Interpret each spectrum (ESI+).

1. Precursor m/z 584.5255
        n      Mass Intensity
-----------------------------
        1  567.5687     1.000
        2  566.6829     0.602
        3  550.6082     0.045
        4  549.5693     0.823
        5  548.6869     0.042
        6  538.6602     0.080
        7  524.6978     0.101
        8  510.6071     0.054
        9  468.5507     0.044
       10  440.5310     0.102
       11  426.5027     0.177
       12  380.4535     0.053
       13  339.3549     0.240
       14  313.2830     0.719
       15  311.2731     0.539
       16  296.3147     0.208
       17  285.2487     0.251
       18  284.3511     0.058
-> Best ion formula, uncertain: C35H70NO5+. Some main peaks are unassigned, so the spectrum may be mixed. Elutes at 59.0 min.

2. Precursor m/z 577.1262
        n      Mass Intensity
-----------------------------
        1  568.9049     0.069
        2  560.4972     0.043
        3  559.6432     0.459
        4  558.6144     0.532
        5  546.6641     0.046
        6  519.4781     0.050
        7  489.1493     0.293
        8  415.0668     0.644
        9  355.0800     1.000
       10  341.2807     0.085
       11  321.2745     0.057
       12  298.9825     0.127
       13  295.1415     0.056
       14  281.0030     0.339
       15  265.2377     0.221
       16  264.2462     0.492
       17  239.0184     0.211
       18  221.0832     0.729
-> Likely siloxane background ion. A better scan would help confirm this. Estimated probability 0.93. Elutes at 59.1 min.

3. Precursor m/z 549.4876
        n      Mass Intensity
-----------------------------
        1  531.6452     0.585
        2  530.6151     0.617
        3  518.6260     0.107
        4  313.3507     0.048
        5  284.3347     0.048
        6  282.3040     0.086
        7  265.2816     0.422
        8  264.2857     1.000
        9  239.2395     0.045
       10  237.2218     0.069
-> The ion is C35H65O4+. A better scan would help confirm this. Some main peaks are unassigned, so the spectrum may be mixed. Elutes at 59.1 min.

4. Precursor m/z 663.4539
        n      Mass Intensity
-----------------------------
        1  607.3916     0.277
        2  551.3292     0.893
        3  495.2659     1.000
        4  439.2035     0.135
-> Likely Tris(2,4-di-tert-butylphenyl)phosphate, CC(C)(C)c1ccc(OP(=O)(Oc2ccc(C(C)(C)C)cc2C(C)(C)C)Oc2ccc(C(C)(C)C)cc2C(C)(C)C)c(C(C)(C)C)c1 (C42H63O4P, [M+H]+). Likely class: Organic phosphoric acids and derivatives. Estimated probability 0.80. Elutes at 59.1 min.
Fragment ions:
439.2035: C26H32O4P+
495.2659: C30H40O4P+ (C12H24 lost)
551.3292: C34H48O4P+ (C8H16 lost)
607.3916: C38H56O4P+ (C4H8 lost)
Structure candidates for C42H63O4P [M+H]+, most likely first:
Tris(2,4-di-tert-butylphenyl)phosphate, CC(C)(C)c1ccc(OP(=O)(Oc2ccc(C(C)(C)C)cc2C(C)(C)C)Oc2ccc(C(C)(C)C)cc2C(C)(C)C)c(C(C)(C)C)c1, p=0.80
tris(3,5-ditert-butylphenyl) phosphate, CC(C)(C)c1cc(OP(=O)(Oc2cc(C(C)(C)C)cc(C(C)(C)C)c2)Oc2cc(C(C)(C)C)cc(C(C)(C)C)c2)cc(C(C)(C)C)c1, p=0.04
something else, p=0.16

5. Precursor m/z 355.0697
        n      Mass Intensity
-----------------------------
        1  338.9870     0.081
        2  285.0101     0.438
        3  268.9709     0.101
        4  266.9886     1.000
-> Likely siloxane background ion. A better scan would help confirm this. Estimated probability 0.93. Elutes at 59.2 min.

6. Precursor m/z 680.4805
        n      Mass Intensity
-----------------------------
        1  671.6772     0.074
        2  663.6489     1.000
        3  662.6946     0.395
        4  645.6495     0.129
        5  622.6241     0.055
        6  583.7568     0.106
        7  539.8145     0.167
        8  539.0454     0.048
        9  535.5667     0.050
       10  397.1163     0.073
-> Best ion formula, uncertain: C42H67NO4P+. This ion alone may not settle the call. Some main peaks are unassigned, so the spectrum may be mixed. Elutes at 59.2 min.

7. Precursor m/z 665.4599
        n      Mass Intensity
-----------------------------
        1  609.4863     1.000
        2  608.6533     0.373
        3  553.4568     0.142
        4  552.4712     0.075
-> Best ion formula, uncertain: C42H64O4P+. What was isolated is the M+2 isotope of that ion. Elutes at 59.2 min.

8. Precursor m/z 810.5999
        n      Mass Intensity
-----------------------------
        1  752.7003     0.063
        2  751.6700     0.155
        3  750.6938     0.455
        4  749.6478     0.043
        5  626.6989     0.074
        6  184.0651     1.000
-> Best ion formula, uncertain: C46H85NO8P+. Likely class: Glycerophospholipids. Estimated probability 0.86. Elutes at 59.2 min.

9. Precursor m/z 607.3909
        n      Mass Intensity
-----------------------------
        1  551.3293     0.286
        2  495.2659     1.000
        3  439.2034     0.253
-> C38H56O4P+; most likely C38H55O4P as [M+H]+. No structure assigned. Likely class: Organic phosphoric acids and derivatives. Estimated probability 0.88. Elutes at 59.2 min.
Fragment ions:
439.2034: C26H32O4P+ (C12H24 lost)
495.2659: C30H40O4P+ (C8H16 lost)
551.3293: C34H48O4P+ (C4H8 lost)
Structure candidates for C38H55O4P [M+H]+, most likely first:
CC(C)(C)c1ccc(OP(=O)(Oc2ccc(C(C)(C)C)cc2C(C)(C)C)Oc2ccc(C(C)(C)C)cc2C(C)(C)C)cc1 (in silico), p=0.16
(2-tert-butylphenyl) bis(2,4-ditert-butylphenyl) phosphate, CC(C)(C)c1ccc(OP(=O)(Oc2ccccc2C(C)(C)C)Oc2ccc(C(C)(C)C)cc2C(C)(C)C)c(C(C)(C)C)c1, p=0.04
something else, p=0.80

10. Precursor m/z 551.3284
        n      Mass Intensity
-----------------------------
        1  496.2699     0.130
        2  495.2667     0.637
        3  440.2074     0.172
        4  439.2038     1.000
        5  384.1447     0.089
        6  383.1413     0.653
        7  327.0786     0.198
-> Tentatively bis(2,4-ditert-butylphenyl) phenyl phosphate, CC(C)(C)c1ccc(OP(=O)(Oc2ccccc2)Oc2ccc(C(C)(C)C)cc2C(C)(C)C)c(C(C)(C)C)c1 or a related isomer (C34H47O4P, [M+H]+). Likely class: Organic phosphoric acids and derivatives. Estimated probability 0.52. Elutes at 59.3 min.
Fragment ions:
327.0786: C18H16O4P+
383.1413: C22H24O4P+ (C12H24 lost)
439.2038: C26H32O4P+ (C8H16 lost)
495.2667: C30H40O4P+ (C4H8 lost)
Structure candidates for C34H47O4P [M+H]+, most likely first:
bis(2,4-ditert-butylphenyl) phenyl phosphate, CC(C)(C)c1ccc(OP(=O)(Oc2ccccc2)Oc2ccc(C(C)(C)C)cc2C(C)(C)C)c(C(C)(C)C)c1, p=0.33
something else, p=0.67

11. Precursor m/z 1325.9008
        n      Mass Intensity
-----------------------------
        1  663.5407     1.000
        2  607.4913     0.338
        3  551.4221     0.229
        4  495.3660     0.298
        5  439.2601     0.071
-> Best ion formula, uncertain: C84H127O8P2+. This ion alone may not settle the call. Some main peaks are unassigned, so the spectrum may be mixed. Elutes at 59.3 min.

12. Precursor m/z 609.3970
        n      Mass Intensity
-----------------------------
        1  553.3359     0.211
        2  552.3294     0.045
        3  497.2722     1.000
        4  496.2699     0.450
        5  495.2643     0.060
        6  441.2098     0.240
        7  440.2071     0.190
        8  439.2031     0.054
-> Best ion formula, uncertain: C38H56O4P+. What was isolated is the M+2 isotope of that ion. Elutes at 59.4 min.

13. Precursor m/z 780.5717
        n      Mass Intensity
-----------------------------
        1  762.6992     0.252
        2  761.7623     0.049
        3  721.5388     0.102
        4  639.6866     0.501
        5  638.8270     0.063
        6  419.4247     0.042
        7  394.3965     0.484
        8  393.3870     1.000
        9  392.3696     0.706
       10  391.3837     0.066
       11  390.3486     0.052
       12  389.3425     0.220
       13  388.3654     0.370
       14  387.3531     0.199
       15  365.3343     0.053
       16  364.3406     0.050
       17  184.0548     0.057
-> Best ion formula, uncertain: C45H81NO7P+. What was isolated is the M+2 isotope of that ion. Elutes at 59.5 min.

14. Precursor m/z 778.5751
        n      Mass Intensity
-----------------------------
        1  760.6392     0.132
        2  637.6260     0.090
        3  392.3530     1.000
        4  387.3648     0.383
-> The ion is C45H81NO7P+. Likely class: Glycerophospholipids. A better scan would help confirm this. Estimated probability 0.98. Elutes at 59.5 min.
Fragment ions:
392.3530: C25H46NO2+

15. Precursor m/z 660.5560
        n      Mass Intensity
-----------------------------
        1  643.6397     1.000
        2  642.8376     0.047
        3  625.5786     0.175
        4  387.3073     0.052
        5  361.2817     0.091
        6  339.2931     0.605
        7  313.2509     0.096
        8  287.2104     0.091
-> Best ion formula, uncertain: C41H74NO5+. Some main peaks are unassigned, so the spectrum may be mixed. Elutes at 59.8 min.

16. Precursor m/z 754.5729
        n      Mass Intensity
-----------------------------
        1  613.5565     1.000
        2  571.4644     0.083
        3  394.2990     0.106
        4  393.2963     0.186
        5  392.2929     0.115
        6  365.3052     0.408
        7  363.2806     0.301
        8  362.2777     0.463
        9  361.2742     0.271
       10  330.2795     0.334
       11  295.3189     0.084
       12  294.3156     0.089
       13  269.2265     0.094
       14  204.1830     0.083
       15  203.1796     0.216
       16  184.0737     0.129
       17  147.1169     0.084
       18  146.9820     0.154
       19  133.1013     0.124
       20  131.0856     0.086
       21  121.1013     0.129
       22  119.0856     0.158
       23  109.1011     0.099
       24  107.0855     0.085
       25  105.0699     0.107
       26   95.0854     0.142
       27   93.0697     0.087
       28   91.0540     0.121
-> The ion is C43H81NO7P+. Likely class: Glycerophospholipids. A better scan would help confirm this. Estimated probability 0.92. Elutes at 59.9 min.
Fragment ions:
91.0540: C7H7+
93.0697: C7H9+
95.0854: C7H11+
105.0699: C8H9+
107.0855: C8H11+
109.1011: C8H13+
119.0856: C9H11+
121.1013: C9H13+
131.0856: C10H11+
133.1013: C10H13+
147.1169: C11H15+
184.0737: C5H15NO4P+
203.1796: C15H23+
269.2265: C20H29+
294.3156: C20H40N+
330.2795: C22H36NO+
361.2742: C23H37O3+
365.3052: C23H41O3+
613.5565: C41H73O3+ (C2H8NO4P lost)

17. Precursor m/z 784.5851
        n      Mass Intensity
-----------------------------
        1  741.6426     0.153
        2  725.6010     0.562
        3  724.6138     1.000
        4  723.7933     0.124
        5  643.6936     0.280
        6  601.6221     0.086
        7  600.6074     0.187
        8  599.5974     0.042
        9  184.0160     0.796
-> Best ion formula, uncertain: C44H83NO8P+. Elutes at 60.0 min.

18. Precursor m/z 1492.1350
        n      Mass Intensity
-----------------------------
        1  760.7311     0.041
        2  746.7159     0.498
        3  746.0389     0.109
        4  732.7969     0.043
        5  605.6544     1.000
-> Best ion formula, uncertain: C82H161N2O16P2+. This ion alone may not settle the call. Some main peaks are unassigned, so the spectrum may be mixed. Elutes at 60.1 min.

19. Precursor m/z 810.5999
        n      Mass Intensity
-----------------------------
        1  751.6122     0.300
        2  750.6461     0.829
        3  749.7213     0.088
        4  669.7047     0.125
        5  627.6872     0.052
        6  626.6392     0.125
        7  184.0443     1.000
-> Best ion formula, uncertain: C46H85NO8P+. Elutes at 60.3 min.

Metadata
Organism or sample type: Homo sapiens
Mass spectrometer: LTQ Orbitrap Velos
Preparation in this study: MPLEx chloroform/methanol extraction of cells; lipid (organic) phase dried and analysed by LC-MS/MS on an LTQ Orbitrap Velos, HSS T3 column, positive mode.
Material: primary lung fibroblasts
Method: lipidomics LC-MS/MS, positive mode, HSS T3, LTQ Orbitrap Velos
Treatment: mock infection (no virus)
Time: 24 h
Study: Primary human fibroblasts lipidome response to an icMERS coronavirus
